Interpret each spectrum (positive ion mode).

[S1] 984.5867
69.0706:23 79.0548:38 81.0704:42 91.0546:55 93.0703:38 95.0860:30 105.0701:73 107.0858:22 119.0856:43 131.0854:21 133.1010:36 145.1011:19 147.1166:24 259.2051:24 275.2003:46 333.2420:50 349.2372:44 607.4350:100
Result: Fragments with one fitting formula: 147.1166 C11H15+, 145.1011 C11H13+, 133.1010 C10H13+, 131.0854 C10H11+, 119.0856 C9H11+, 107.0858 C8H11+, 105.0701 C8H9+, 95.0860 C7H11+, 93.0703 C7H9+, 91.0546 C7H7+, 81.0704 C6H9+, 79.0548 C6H7+. Possible markers: 91.0546 (benzyl or tropylium). No formula scored well. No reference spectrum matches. Energy setting: 27.5.

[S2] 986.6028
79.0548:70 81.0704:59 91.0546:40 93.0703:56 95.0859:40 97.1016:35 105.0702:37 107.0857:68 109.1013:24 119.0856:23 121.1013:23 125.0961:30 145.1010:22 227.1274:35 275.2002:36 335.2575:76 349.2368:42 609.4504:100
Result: Fragments with one fitting formula: 145.1010 C11H13+, 125.0961 C8H13O+, 121.1013 C9H13+, 119.0856 C9H11+, 109.1013 C8H13+, 107.0857 C8H11+, 105.0702 C8H9+, 97.1016 C7H13+, 95.0859 C7H11+, 93.0703 C7H9+, 91.0546 C7H7+, 81.0704 C6H9+, 79.0548 C6H7+. Possible markers: 91.0546 (benzyl or tropylium). No formula scored well. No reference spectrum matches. Energy setting: 27.5.

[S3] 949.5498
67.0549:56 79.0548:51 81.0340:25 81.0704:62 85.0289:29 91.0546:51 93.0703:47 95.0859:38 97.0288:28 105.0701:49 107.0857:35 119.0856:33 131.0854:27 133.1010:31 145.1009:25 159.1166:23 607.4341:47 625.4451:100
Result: Precursor loses C12H20O10 to 625.4451. Fragments with one fitting formula: 159.1166 C12H15+, 145.1009 C11H13+, 133.1010 C10H13+, 131.0854 C10H11+, 119.0856 C9H11+, 107.0857 C8H11+, 105.0701 C8H9+, 97.0288 C5H5O2+, 95.0859 C7H11+, 93.0703 C7H9+, 91.0546 C7H7+, 85.0289 C4H5O2+, 81.0704 C6H9+, 81.0340 C5H5O+, 79.0548 C6H7+. Possible markers: 91.0546 (benzyl or tropylium). No formula scored well. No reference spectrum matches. Energy setting: 27.5.

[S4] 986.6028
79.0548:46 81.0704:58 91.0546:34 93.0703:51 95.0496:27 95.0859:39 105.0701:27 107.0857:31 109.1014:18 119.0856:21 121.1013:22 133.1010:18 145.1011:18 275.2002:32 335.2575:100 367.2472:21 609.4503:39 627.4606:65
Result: Fragments with one fitting formula: 145.1011 C11H13+, 133.1010 C10H13+, 121.1013 C9H13+, 119.0856 C9H11+, 109.1014 C8H13+, 107.0857 C8H11+, 105.0701 C8H9+, 95.0859 C7H11+, 95.0496 C6H7O+, 93.0703 C7H9+, 91.0546 C7H7+, 81.0704 C6H9+, 79.0548 C6H7+. Possible markers: 91.0546 (benzyl or tropylium). No formula scored well. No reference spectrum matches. Energy setting: 27.5.

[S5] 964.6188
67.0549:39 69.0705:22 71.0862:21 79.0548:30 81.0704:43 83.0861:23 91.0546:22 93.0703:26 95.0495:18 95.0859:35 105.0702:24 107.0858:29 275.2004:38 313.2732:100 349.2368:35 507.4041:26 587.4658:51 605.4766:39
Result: Fragments with one fitting formula: 107.0858 C8H11+, 105.0702 C8H9+, 95.0859 C7H11+, 95.0495 C6H7O+, 93.0703 C7H9+, 91.0546 C7H7+, 83.0861 C6H11+, 81.0704 C6H9+, 79.0548 C6H7+. Possible markers: 91.0546 (benzyl or tropylium). No formula scored well. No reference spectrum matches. Energy setting: 27.5.

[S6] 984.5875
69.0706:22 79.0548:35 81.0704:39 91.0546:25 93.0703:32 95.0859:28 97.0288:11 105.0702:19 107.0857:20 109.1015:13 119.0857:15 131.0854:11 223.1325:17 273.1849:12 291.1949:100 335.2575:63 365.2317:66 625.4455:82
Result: Fragments with one fitting formula: 131.0854 C10H11+, 119.0857 C9H11+, 109.1015 C8H13+, 107.0857 C8H11+, 105.0702 C8H9+, 97.0288 C5H5O2+, 95.0859 C7H11+, 93.0703 C7H9+, 91.0546 C7H7+, 81.0704 C6H9+, 79.0548 C6H7+. Possible markers: 91.0546 (benzyl or tropylium). No formula scored well. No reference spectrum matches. Energy setting: 27.5.

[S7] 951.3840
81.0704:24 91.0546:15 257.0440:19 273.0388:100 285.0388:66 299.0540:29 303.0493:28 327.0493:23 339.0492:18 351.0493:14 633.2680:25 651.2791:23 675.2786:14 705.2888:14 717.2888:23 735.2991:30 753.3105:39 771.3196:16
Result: Fragments with one fitting formula: 91.0546 C7H7+, 81.0704 C6H9+. Possible markers: 91.0546 (benzyl or tropylium). No formula scored well. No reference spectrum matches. Energy setting: 27.5.

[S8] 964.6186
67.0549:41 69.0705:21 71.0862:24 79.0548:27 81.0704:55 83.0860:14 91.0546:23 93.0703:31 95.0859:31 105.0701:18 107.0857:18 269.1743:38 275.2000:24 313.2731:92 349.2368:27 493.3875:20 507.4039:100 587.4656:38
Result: Fragments with one fitting formula: 107.0857 C8H11+, 105.0701 C8H9+, 95.0859 C7H11+, 93.0703 C7H9+, 91.0546 C7H7+, 83.0860 C6H11+, 81.0704 C6H9+, 79.0548 C6H7+. Possible markers: 91.0546 (benzyl or tropylium). No formula scored well. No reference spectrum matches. Energy setting: 27.5.

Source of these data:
Species named by the depositors: Bombax ceiba
MS platform: Q Exactive
Project: Reference metabolome of Bombax ceiba, several tissues, redundant spectra removed
